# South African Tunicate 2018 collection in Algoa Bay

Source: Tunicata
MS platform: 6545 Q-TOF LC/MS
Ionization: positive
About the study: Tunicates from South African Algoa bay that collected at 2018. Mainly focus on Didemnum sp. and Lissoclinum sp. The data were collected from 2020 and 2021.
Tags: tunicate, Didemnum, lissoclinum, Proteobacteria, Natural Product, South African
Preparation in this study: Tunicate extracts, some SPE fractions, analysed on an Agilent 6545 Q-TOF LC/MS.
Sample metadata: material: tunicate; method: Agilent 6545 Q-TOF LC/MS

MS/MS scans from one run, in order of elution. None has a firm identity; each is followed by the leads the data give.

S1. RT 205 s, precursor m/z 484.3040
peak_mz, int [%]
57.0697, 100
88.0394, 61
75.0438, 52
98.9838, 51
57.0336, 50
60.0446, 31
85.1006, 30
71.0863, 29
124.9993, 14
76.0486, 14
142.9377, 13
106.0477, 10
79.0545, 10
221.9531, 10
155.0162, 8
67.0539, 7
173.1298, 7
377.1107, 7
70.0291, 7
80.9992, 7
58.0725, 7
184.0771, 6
Probably LPS O-16:0, C22H46NO8P, as [M+H]+. Estimated probability 0.84.
Peak assignments: 57.0336 = C3H5O+; 57.0697 = C4H9+; 60.0446 = C2H6NO+; 67.0539 = C5H7+; 70.0291 = C3H4NO+; 71.0863 = C5H11+; 75.0438 = C3H7O2+; 79.0545 = C6H7+; 85.1006 = C6H13+; 88.0394 = C3H6NO2+; 98.9838 = H4O4P+; 124.9993 = C2H6O4P+

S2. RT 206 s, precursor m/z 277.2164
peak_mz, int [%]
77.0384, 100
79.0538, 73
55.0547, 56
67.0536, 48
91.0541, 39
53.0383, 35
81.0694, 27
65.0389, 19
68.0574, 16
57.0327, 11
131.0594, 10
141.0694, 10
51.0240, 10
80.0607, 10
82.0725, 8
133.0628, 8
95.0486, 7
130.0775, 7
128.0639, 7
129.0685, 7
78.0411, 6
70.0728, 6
Ion C18H29O2+, likely [M+H]+ of C18H28O2; structure open. Likely class: Fatty Acyls. Estimated probability 0.89.
Peak assignments: 53.0383 = C4H5+; 55.0547 = C4H7+; 57.0327 = C3H5O+; 65.0389 = C5H5+; 67.0536 = C5H7+; 77.0384 = C6H5+; 79.0538 = C6H7+; 81.0694 = C6H9+; 91.0541 = C7H7+; 95.0486 = C6H7O+; 141.0694 = C11H9+

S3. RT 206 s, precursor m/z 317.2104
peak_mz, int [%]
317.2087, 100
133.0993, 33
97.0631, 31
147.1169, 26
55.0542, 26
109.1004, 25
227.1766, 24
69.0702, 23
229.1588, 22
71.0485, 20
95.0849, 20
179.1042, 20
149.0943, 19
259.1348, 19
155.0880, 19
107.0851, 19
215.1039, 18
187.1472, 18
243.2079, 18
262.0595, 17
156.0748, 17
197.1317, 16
Tentative composition C18H30NaO3+. Another ion of the same compound would help confirm this. Estimated probability 0.69.
Peak assignments: 55.0542 = C4H7+; 69.0702 = C5H9+; 71.0485 = C4H7O+; 95.0849 = C7H11+; 97.0631 = C4H10NaO+; 107.0851 = C8H11+; 109.1004 = C8H13+; 147.1169 = C11H15+; 149.0943 = C8H14NaO+; 179.1042 = C9H16NaO2+; 187.1472 = C14H19+; 197.1317 = C15H17+; 215.1039 = C12H16NaO2+; 229.1588 = C16H21O+ (loss of C2H9NaO2); 317.2087 = C18H30NaO3+ precursor

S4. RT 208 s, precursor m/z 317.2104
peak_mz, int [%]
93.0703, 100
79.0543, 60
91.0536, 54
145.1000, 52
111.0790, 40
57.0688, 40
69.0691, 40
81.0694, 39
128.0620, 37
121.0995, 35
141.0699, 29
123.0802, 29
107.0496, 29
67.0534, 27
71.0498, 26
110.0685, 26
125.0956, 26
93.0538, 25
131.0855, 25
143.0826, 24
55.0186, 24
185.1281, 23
Ion C20H29O3+, likely [M+H]+ of C20H28O3; structure open. Estimated probability 0.83.
Peak assignments: 55.0186 = C3H3O+; 67.0534 = C5H7+; 69.0691 = C5H9+; 71.0498 = C4H7O+; 79.0543 = C6H7+; 81.0694 = C6H9+; 91.0536 = C7H7+; 93.0538 = C3H9O3+; 93.0703 = C7H9+; 107.0496 = C7H7O+; 123.0802 = C8H11O+; 125.0956 = C8H13O+; 128.0620 = C10H8+•; 131.0855 = C10H11+; 141.0699 = C11H9+
Ranked candidates for C20H28O3 [M+H]+: CCC=CCC=CC=CC=CC1OC(=O)CCCC=CCC1O: 6%; C=CC1(C)CC2CCC3C(C)(C(=O)O)CCCC3(C)C2=CC1=O: 5%; none of these: 89%

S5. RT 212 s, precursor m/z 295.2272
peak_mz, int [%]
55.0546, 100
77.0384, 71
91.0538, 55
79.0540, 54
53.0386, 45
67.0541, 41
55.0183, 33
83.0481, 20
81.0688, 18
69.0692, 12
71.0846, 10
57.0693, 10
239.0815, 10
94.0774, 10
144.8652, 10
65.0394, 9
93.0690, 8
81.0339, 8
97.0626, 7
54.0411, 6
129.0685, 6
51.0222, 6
Ion C18H31O3+, likely [M+H]+ of C18H30O3; structure open. Estimated probability 0.84.
Peak assignments: 51.0222 = C4H3+; 53.0386 = C4H5+; 55.0183 = C3H3O+; 55.0546 = C4H7+; 57.0693 = C4H9+; 65.0394 = C5H5+; 67.0541 = C5H7+; 69.0692 = C5H9+; 71.0846 = C5H11+; 77.0384 = C6H5+; 79.0540 = C6H7+; 81.0339 = C5H5O+; 81.0688 = C6H9+; 91.0538 = C7H7+; 93.0690 = C7H9+

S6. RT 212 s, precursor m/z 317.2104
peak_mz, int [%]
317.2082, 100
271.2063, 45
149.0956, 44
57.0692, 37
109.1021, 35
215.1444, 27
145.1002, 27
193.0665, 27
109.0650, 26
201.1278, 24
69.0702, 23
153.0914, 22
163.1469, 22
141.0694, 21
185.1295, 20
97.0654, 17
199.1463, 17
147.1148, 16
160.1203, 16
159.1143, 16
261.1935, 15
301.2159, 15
Formula candidates: C20H29O3+, score 0.83. If C20H29O3+: peaks explained: 271.2063 C19H27O+, 201.1278 C14H17O+, 153.0914 C9H13O2+, 149.0956 C10H13O+, 145.1002 C11H13+, 141.0694 C11H9+, 109.1021 C8H13+, 109.0650 C7H9O+, 97.0654 C6H9O+, 69.0702 C5H9+, 57.0692 C4H9+. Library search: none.

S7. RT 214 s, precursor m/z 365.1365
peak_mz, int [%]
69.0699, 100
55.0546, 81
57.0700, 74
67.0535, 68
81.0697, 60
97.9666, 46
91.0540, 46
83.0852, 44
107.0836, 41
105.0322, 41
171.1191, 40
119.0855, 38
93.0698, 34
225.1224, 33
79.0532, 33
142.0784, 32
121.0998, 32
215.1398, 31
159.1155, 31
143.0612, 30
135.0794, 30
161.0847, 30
Tentative composition C20H22NaO5+. This scan alone may not settle the call. Estimated probability 0.78.
Peak assignments: 55.0546 = C4H7+; 57.0700 = C4H9+; 67.0535 = C5H7+; 69.0699 = C5H9+; 79.0532 = C6H7+; 81.0697 = C6H9+; 83.0852 = C6H11+; 91.0540 = C7H7+; 93.0698 = C7H9+; 119.0855 = C9H11+; 135.0794 = C9H11O+; 142.0784 = C11H10+•

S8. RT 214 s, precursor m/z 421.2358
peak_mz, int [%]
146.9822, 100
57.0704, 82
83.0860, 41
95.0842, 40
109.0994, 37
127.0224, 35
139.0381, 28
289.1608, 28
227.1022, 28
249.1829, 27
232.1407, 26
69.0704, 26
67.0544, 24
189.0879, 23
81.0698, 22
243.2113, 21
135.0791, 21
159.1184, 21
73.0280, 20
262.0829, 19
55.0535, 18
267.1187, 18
By mass alone: 83.0860 C6H11+, 81.0698 C6H9+, 73.0280 C3H5O2+, 69.0704 C5H9+, 67.0544 C5H7+, 57.0704 C4H9+, 55.0535 C4H7+. No confident formula. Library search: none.

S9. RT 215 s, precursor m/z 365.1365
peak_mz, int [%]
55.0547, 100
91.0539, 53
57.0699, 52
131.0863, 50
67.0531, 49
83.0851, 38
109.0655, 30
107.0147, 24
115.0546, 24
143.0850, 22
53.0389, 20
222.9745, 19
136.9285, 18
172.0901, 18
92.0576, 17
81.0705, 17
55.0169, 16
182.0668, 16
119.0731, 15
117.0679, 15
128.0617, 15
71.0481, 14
Tentative composition C20H22NaO5+. This scan alone may not settle the call. Estimated probability 0.78.
Peak assignments: 53.0389 = C4H5+; 55.0169 = C3H3O+; 55.0547 = C4H7+; 57.0699 = C4H9+; 81.0705 = C6H9+; 83.0851 = C6H11+; 91.0539 = C7H7+; 109.0655 = C7H9O+; 115.0546 = C9H7+; 128.0617 = C10H8+•; 131.0863 = C10H11+; 143.0850 = C11H11+

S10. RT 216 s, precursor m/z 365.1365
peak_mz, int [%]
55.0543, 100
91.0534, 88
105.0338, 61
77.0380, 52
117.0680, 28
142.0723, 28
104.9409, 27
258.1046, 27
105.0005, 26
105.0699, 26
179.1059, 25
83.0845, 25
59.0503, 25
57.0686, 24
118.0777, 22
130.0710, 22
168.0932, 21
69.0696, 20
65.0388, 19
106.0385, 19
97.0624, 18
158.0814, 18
Tentative composition C20H22NaO5+. This scan alone may not settle the call. Estimated probability 0.74.
Peak assignments: 55.0543 = C4H7+; 65.0388 = C5H5+; 69.0696 = C5H9+; 77.0380 = C6H5+; 83.0845 = C6H11+; 91.0534 = C7H7+; 97.0624 = C4H10NaO+; 105.0338 = C7H5O+; 105.0699 = C8H9+; 118.0777 = C9H10+•; 168.0932 = C13H12+•; 179.1059 = C11H15O2+; 258.1046 = C19H14O+•

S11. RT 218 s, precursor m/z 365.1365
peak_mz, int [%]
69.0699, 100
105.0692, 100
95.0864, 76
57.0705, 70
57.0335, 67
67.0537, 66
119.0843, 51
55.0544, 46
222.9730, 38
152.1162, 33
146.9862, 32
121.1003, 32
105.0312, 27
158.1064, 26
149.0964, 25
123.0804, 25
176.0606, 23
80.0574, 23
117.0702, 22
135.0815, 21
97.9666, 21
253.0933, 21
Tentative composition C20H22NaO5+. This scan alone may not settle the call. Estimated probability 0.77.
Peak assignments: 55.0544 = C4H7+; 57.0335 = C3H5O+; 57.0705 = C4H9+; 67.0537 = C5H7+; 69.0699 = C5H9+; 95.0864 = C7H11+; 105.0312 = C5H6NaO+; 105.0692 = C8H9+; 117.0702 = C9H9+; 121.1003 = C9H13+; 123.0804 = C8H11O+; 149.0964 = C10H13O+

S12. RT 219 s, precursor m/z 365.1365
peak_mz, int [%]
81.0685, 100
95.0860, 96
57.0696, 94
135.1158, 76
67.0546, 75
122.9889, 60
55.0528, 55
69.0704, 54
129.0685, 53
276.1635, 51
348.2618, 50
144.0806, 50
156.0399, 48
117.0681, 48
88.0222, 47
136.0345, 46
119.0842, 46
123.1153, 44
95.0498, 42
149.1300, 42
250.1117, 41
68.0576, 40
Tentative composition C20H22NaO5+. This scan alone may not settle the call.

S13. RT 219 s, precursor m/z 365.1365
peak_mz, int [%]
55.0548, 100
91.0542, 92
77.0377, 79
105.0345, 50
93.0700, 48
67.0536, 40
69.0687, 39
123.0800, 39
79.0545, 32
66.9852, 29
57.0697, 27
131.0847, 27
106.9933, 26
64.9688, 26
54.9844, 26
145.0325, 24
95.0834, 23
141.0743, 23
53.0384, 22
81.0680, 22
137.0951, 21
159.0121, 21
Tentative composition C20H22NaO5+. This scan alone may not settle the call. Estimated probability 0.75.
Peak assignments: 53.0384 = C4H5+; 55.0548 = C4H7+; 57.0697 = C4H9+; 67.0536 = C5H7+; 77.0377 = C6H5+; 79.0545 = C6H7+; 91.0542 = C7H7+; 93.0700 = C7H9+; 123.0800 = C8H11O+; 131.0847 = C10H11+; 137.0951 = C9H13O+

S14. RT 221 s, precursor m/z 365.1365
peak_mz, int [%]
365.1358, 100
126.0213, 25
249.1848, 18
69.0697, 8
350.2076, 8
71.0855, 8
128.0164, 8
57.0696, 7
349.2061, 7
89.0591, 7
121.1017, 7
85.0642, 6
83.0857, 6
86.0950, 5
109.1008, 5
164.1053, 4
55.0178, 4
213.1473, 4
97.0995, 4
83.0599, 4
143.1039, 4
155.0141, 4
By mass alone: 121.1017 C9H13+, 109.1008 C8H13+, 89.0591 C4H9O2+, 83.0857 C6H11+, 83.0599 C4H7N2+, 71.0855 C5H11+, 69.0697 C5H9+, 57.0696 C4H9+, 55.0178 C3H3O+. No confident formula. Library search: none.

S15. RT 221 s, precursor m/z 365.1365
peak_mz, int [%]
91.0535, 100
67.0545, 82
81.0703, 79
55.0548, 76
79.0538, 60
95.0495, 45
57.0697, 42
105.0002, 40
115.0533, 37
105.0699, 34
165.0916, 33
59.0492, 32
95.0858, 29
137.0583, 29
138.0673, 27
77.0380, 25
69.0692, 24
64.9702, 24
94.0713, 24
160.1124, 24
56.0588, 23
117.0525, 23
Tentative composition C20H22NaO5+. This scan alone may not settle the call. Estimated probability 0.73.
Peak assignments: 55.0548 = C4H7+; 57.0697 = C4H9+; 59.0492 = C3H7O+; 67.0545 = C5H7+; 69.0692 = C5H9+; 77.0380 = C6H5+; 79.0538 = C6H7+; 81.0703 = C6H9+; 91.0535 = C7H7+; 95.0495 = C6H7O+; 95.0858 = C7H11+; 105.0699 = C8H9+; 115.0533 = C9H7+; 138.0673 = C8H10O2+•; 165.0916 = C10H13O2+

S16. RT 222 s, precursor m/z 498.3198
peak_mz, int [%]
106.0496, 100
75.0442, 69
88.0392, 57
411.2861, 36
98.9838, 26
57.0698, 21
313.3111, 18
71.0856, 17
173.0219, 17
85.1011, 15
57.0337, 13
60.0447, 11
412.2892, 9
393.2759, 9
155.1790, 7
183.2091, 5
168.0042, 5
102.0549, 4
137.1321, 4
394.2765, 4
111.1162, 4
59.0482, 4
Tentatively the lipid LPS O-17:0 (C23H48NO8P, [M+H]+). Estimated probability 0.81.
Peak assignments: 57.0337 = C3H5O+; 57.0698 = C4H9+; 60.0447 = C2H6NO+; 71.0856 = C5H11+; 75.0442 = C3H7O2+; 85.1011 = C6H13+; 88.0392 = C3H6NO2+; 98.9838 = H4O4P+; 102.0549 = C4H8NO2+; 106.0496 = C3H8NO3+; 137.1321 = C10H17+; 155.1790 = C11H23+; 313.3111 = C20H41O2+; 393.2759 = C20H42O5P+; 411.2861 = C20H44O6P+ (loss of C3H5NO2)

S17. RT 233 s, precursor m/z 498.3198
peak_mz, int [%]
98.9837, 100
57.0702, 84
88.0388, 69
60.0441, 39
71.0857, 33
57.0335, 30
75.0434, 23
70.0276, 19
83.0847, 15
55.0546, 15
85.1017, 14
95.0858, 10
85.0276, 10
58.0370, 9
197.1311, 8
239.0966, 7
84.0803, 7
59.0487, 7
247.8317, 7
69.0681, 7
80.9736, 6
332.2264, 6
Tentatively the lipid LPS O-17:0 (C23H48NO8P, [M+H]+). Estimated probability 0.87.
Peak assignments: 55.0546 = C4H7+; 57.0335 = C3H5O+; 57.0702 = C4H9+; 59.0487 = C3H7O+; 60.0441 = C2H6NO+; 71.0857 = C5H11+; 75.0434 = C3H7O2+; 80.9736 = H2O3P+; 83.0847 = C6H11+; 84.0803 = C5H10N+; 85.0276 = C4H5O2+; 85.1017 = C6H13+; 88.0388 = C3H6NO2+; 95.0858 = C7H11+; 98.9837 = H4O4P+; 197.1311 = C8H22O3P+

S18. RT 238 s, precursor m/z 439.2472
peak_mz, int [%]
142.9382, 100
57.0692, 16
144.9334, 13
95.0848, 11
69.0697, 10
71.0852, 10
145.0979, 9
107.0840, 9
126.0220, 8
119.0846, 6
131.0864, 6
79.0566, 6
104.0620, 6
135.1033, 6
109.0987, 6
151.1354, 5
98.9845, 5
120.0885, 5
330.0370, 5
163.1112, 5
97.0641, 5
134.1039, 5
By mass alone: 119.0846 C9H11+, 95.0848 C7H11+, 71.0852 C5H11+, 69.0697 C5H9+, 57.0692 C4H9+. No confident formula. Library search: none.

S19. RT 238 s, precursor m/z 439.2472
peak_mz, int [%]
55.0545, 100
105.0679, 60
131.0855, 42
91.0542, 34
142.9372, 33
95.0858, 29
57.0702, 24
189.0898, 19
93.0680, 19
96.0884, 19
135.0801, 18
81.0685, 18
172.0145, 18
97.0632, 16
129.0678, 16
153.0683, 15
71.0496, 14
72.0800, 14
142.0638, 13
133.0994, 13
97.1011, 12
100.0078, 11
By mass alone: 131.0855 C10H11+, 97.1011 C7H13+, 95.0858 C7H11+, 91.0542 C7H7+, 72.0800 C4H10N+, 71.0496 C4H7O+, 57.0702 C4H9+, 55.0545 C4H7+. No confident formula. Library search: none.

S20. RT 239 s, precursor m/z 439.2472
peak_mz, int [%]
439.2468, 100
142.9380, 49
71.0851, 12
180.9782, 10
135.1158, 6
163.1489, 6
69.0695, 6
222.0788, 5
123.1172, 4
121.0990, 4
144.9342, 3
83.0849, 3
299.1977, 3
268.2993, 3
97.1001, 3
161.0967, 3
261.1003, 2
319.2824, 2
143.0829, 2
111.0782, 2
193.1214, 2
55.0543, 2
By mass alone: 163.1489 C12H19+, 135.1158 C10H15+, 123.1172 C9H15+, 83.0849 C6H11+, 71.0851 C5H11+, 69.0695 C5H9+. No confident formula. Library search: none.

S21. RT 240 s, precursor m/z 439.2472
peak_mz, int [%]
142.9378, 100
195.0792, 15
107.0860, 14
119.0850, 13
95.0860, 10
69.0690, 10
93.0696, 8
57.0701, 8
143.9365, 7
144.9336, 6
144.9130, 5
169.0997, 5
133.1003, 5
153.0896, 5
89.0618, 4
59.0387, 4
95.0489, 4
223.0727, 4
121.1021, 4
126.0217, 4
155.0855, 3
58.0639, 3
By mass alone: 119.0850 C9H11+, 107.0860 C8H11+, 95.0860 C7H11+, 93.0696 C7H9+, 69.0690 C5H9+, 57.0701 C4H9+. No confident formula. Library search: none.

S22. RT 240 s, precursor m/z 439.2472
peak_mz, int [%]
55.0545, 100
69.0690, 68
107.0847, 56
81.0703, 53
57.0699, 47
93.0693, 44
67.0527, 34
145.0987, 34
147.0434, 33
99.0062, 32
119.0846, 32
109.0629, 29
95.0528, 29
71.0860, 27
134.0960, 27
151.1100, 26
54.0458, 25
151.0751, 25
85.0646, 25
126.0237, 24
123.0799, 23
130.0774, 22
Tentative composition C27H35O5+. Estimated probability 0.57.
Peak assignments: 55.0545 = C4H7+; 57.0699 = C4H9+; 69.0690 = C5H9+; 71.0860 = C5H11+; 81.0703 = C6H9+; 85.0646 = C5H9O+; 93.0693 = C7H9+; 107.0847 = C8H11+; 119.0846 = C9H11+; 123.0799 = C8H11O+; 130.0774 = C10H10+•; 147.0434 = C9H7O2+; 151.0751 = C9H11O2+
